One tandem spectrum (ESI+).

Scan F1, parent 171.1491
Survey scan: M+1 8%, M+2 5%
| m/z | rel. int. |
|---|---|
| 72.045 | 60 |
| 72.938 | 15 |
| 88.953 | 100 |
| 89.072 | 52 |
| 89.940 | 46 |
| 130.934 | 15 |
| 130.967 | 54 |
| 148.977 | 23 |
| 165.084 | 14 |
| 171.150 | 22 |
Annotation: Composition C9H19N2O+; not identified further. Much of the strong signal is not assigned to this ion. Retention 7.6 min. CE 30.

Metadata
Organism or sample type: Homo sapiens
Acquired on: Thermo Q Exactive Orbitrap
Sample: time: 24 h; method: positive mode, reversed phase; strain: 5637 bladder cancer cell line; material: cultured cells; chromatography: Reversed phase; Acquity UPLC HSS T3 (150 x 2.1mm,1.8um); sample source: T24 cells
Data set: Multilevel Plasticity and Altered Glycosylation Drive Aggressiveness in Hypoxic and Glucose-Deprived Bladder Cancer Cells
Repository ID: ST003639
